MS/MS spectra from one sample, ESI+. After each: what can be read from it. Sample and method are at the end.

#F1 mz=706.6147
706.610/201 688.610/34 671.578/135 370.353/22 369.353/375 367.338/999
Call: Probably CE 20:4;O, C47H76O3, as [M+NH4]+. (p = 0.74). It comes off at 555 s.
Fragment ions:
- 367.338 C27H43+
- 369.353 C27H45+
- 671.578 C47H75O2+ loss of H2O + NH3
- 706.610 precursor

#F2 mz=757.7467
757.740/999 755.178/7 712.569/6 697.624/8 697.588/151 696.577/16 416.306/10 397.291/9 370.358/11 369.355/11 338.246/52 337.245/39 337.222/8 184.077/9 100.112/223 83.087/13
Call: Small ions: 100.112 C6H14N+, 83.087 C6H11+. No confident formula. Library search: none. It comes off at 556 s.

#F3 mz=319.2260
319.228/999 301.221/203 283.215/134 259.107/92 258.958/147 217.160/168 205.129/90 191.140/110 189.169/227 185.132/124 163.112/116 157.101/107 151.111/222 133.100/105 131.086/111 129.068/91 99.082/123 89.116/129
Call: Ion formula probably C20H31O3+. It comes off at 564 s.

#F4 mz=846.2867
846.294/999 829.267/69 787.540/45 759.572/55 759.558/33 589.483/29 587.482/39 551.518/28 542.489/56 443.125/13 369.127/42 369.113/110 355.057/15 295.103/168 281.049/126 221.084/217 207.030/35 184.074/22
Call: Reads as siloxane background ion. (p = 0.95). It comes off at 565 s.

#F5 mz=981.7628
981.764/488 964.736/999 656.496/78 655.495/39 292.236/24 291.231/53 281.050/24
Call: Ion formula probably C63H101N2O6+. Another ion of the same compound would help confirm this. (p = 0.65). It comes off at 576 s.
Fragment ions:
- 291.231 C19H31O2+
- 964.736 C63H98NO6+ loss of NH3
- 981.764 precursor

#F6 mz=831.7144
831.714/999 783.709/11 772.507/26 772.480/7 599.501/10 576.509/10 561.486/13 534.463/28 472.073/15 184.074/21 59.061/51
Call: Losses from the precursor: CH4S to 783.709. Small ions: 59.061 C2H7N2+. No confident formula. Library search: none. It comes off at 577 s.

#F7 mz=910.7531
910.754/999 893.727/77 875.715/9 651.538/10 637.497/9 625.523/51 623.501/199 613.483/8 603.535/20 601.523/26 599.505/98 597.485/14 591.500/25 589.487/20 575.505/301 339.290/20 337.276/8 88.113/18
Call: C57H100NO7+; most likely C57H96O7 as [M+NH4]+. No structure assigned. Class: Glycerolipids. (p = 0.93). It comes off at 578 s.
Fragment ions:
- 339.290 C21H39O3+
- 575.505 C37H67O4+
- 591.500 C37H67O5+
- 597.485 C39H65O4+
- 599.505 C39H67O4+
- 603.535 C39H71O4+
- 623.501 C41H67O4+
- 625.523 C41H69O4+
- 893.727 C57H97O7+ loss of NH3
- 910.754 precursor

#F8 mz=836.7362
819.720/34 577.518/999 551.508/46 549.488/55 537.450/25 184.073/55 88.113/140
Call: Ion formula probably C51H98NO7+. (p = 0.67). It comes off at 588 s.
Fragment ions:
- 549.488 C35H65O4+
- 551.508 C35H67O4+
- 577.518 C37H69O4+

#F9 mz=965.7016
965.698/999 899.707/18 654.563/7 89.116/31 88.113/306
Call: Ion formula probably C61H98KO6+. Another ion of the same compound would help confirm this. It comes off at 599 s.

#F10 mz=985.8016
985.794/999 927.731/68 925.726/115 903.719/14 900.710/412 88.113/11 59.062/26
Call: Ion formula probably C63H105N2O6+. Another ion of the same compound would help confirm this. (p = 0.67). It comes off at 599 s.
Fragment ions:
- 900.710 C58H94NO6+ loss of C5H11N
- 925.726 C61H97O6+ loss of C2H8N2
- 985.794 precursor

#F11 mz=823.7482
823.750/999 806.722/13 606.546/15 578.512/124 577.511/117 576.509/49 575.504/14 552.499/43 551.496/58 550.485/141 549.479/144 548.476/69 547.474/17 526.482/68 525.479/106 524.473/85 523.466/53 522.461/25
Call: No confident formula. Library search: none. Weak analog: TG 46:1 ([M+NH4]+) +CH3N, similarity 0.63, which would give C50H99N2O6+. It comes off at 606 s.

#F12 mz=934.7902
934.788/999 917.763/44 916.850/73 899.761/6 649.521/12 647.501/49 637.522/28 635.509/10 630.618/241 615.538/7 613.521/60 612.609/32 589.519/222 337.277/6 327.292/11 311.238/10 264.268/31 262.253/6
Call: Ion formula probably C60H104NO6+. (p = 0.89). It comes off at 614 s.
Fragment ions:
- 264.268 C18H34N+
- 311.238 C22H31O+
- 589.519 C38H69O4+
- 612.609 C42H78NO+
- 613.521 C40H69O4+
- 630.618 C42H80NO2+
- 635.509 C42H67O4+
- 637.522 C42H69O4+
- 647.501 C43H67O4+
- 649.521 C43H69O4+
- 917.763 C60H101O6+ loss of NH3
- 934.788 precursor

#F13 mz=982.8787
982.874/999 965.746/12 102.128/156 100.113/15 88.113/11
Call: Ion formula probably C63H116NO6+. (p = 0.82). It comes off at 617 s.

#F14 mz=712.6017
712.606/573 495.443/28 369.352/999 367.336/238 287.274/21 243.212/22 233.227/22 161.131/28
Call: Ion formula probably C49H78NO2+. (p = 0.62). It comes off at 618 s.
Fragment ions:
- 367.336 C27H43+
- 369.352 C27H45+
- 712.606 precursor

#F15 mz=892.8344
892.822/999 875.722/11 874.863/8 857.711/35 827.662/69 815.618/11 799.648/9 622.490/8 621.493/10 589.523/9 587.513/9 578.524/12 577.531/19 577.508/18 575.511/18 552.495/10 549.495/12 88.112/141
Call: Ion formula probably C56H110NO6+. Class: Glycerolipids. (p = 0.76). It comes off at 621 s.
Fragment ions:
- 552.495 C34H66NO4+

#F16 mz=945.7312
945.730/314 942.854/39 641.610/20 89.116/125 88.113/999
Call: Ion formula C59H102KO6+; adduct and structure open. Another ion of the same compound would help confirm this. It comes off at 622 s.

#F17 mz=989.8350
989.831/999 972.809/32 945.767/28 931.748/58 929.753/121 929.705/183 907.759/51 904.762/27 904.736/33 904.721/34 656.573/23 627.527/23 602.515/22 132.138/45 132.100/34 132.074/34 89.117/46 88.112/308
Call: Ion formula probably C63H109N2O6+. Another ion of the same compound would help confirm this. (p = 0.84). It comes off at 622 s.
Fragment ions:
- 88.112 C5H14N+
- 132.138 C7H18NO+
- 602.515 C38H68NO4+
- 904.736 C58H98NO6+ loss of C5H11N
- 929.753 C61H101O6+ loss of C2H8N2
- 931.748 C59H99N2O6+ loss of C4H10
- 945.767 C60H101N2O6+ loss of C3H8
- 972.809 C63H106NO6+ loss of NH3
- 989.831 precursor

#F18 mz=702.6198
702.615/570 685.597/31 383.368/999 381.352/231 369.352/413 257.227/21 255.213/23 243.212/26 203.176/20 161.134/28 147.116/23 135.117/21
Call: [M+NH4]+ of C48H76O2; a weak lead is SE 28:1/20:5, CCC=CCC=CCC=CCC=CCC=CCCCC(=O)OC1CCC2(C)C(=CCC3C2CCC2(C)C(C(C)CCC(C)C(C)C)CCC32)C1 or something close to it. (p = 0.56). It comes off at 631 s.
Fragment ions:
- 369.352 C27H45+
- 381.352 C28H45+
- 383.368 C28H47+
- 702.615 precursor
Possible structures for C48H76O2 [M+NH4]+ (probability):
- SE 28:1/20:5, CCC=CCC=CCC=CCC=CCC=CCCCC(=O)OC1CCC2(C)C(=CCC3C2CCC2(C)C(C(C)CCC(C)C(C)C)CCC32)C1 0.56
- none of these 0.44

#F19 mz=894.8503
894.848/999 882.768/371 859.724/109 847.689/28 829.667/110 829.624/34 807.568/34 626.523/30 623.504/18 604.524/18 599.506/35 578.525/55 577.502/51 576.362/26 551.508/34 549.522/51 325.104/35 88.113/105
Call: Ion formula probably C56H112NO6+. It comes off at 634 s.

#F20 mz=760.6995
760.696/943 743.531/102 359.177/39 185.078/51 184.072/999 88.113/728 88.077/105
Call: Small ions: 88.113 C5H14N+, 88.077 C4H10NO+. No confident formula. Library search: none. It comes off at 636 s.

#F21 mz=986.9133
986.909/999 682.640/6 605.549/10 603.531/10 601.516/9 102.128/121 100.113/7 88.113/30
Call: Ion formula probably C63H120NO6+. Class: Glycerolipids. (p = 0.80). It comes off at 640 s.
Fragment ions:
- 601.516 C39H69O4+
- 603.531 C39H71O4+
- 605.549 C39H73O4+
- 682.640 C42H84NO5+
- 986.909 precursor

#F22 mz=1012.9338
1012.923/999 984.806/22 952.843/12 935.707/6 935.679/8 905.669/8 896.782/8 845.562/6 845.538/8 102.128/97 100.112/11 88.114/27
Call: Ion formula probably C65H122NO6+. Class: Glycerolipids. A better scan would help confirm this. (p = 0.86). It comes off at 643 s.

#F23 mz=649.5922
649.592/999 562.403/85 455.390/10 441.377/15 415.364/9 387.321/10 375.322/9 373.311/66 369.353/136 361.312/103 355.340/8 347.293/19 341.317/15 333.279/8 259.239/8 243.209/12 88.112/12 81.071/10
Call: Tentatively the lipid CE 18:2 (C45H76O2, [M+H]+). (p = 0.61). It comes off at 644 s.
Fragment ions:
- 81.071 C6H9+
- 243.209 C18H27+
- 333.279 C22H37O2+
- 347.293 C23H39O2+
- 361.312 C24H41O2+
- 369.353 C27H45+
- 373.311 C25H41O2+
- 455.390 C31H51O2+
- 649.592 precursor

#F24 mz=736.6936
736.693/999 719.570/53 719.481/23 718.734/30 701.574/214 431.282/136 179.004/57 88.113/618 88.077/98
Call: Small ions: 88.113 C5H14N+, 88.077 C4H10NO+. No confident formula. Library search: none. It comes off at 644 s.

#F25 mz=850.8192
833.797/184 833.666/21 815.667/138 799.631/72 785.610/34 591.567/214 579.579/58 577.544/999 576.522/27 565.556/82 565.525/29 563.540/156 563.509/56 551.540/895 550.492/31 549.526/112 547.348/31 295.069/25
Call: Ion formula probably C54H108NO5+. A better scan would help confirm this. (p = 0.88). It comes off at 661 s.
Fragment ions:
- 549.526 C36H69O3+
- 551.540 C36H71O3+
- 563.540 C37H71O3+
- 565.556 C37H73O3+
- 591.567 C39H75O3+
- 833.797 C54H105O5+ loss of NH3

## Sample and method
Organism: Rattus norvegicus
Method: RP LC-QTOF
Material: plasma
Project: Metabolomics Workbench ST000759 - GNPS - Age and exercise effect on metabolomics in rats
Keywords: Metabolomics Workbench, ST000759, MS analysis
Accession: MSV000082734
